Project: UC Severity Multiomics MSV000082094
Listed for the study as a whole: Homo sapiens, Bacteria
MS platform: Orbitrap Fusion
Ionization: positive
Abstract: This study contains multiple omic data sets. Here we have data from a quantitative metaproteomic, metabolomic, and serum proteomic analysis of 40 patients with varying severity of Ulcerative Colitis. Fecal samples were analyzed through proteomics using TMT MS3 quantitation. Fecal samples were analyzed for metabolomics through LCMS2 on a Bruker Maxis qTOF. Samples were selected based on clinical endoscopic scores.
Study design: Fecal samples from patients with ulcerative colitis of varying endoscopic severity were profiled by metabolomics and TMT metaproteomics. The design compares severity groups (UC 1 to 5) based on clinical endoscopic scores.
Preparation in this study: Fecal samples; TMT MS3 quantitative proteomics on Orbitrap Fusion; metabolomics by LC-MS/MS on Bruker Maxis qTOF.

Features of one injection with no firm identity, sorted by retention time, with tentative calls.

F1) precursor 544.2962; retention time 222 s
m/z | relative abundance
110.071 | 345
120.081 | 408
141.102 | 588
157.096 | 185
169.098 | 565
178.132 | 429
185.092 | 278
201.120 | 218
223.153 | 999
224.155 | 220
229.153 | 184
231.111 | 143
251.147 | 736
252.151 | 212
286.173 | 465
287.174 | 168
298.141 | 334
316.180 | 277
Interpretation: No confident formula. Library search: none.

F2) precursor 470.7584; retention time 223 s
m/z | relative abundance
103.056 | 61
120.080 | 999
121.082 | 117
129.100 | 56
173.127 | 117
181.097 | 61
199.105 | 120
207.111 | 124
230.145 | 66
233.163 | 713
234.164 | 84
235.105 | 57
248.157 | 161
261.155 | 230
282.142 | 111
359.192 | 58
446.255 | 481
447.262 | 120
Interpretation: No confident formula. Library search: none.

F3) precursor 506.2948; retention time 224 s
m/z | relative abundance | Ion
86.095 | 200 | C5H12N+
101.068 | 157 | 
110.072 | 109 | C5H8N3+
120.079 | 211 | 
129.098 | 96 | 
136.075 | 87 | C8H10NO+
166.084 | 856 | 
171.113 | 249 | C8H15N2O2+
173.123 | 92 | 
185.165 | 999 | C10H21N2O+
186.167 | 179 | 
201.119 | 110 | 
213.156 | 579 | 
214.161 | 127 | 
237.121 | 219 | 
242.149 | 165 | C11H20N3O3+
270.178 | 425 | C13H24N3O3+
271.183 | 98 | 
Interpretation: Ion C25H40N5O6+, likely [M+H]+ of C25H39N5O6; structure open. Estimated probability 0.88.

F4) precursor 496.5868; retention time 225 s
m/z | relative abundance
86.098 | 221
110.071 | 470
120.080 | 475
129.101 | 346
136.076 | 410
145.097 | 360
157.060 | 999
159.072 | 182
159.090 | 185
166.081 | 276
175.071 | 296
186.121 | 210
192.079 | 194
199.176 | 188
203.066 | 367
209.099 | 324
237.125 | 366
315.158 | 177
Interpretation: By mass alone: 136.076 C8H10NO+. Commonly read as 136.076 (tyrosine immonium), though other structures fit. No confident formula. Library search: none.

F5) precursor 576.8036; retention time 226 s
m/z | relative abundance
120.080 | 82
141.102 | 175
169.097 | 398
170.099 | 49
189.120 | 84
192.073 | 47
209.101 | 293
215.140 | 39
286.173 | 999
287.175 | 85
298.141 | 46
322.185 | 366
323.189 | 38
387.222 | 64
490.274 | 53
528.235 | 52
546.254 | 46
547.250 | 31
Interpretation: By mass alone: 141.102 C7H13N2O+. No confident formula. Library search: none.

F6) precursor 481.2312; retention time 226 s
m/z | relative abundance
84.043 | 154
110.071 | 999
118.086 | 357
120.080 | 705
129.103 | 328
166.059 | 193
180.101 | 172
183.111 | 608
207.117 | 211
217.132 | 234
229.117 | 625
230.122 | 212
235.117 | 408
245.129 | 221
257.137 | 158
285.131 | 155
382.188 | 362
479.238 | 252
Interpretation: By mass alone: 129.103 C6H13N2O+, 118.086 C5H12NO2+. Candidate ion formulas, none certain: C27H33N2O6+ (score 0.11, explains 91%). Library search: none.

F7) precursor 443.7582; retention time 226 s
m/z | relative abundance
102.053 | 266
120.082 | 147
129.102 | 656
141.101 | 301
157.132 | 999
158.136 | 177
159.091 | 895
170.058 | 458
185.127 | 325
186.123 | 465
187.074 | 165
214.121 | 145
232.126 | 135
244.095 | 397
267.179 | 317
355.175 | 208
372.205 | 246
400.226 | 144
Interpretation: No confident formula. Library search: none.

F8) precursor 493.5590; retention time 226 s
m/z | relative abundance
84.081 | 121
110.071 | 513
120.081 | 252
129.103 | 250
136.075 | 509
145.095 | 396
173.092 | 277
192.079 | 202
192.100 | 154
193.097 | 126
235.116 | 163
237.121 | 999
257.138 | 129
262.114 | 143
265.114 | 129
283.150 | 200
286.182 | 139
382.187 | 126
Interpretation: By mass alone: 129.103 C6H13N2O+, 84.081 C5H10N+. No confident formula. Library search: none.
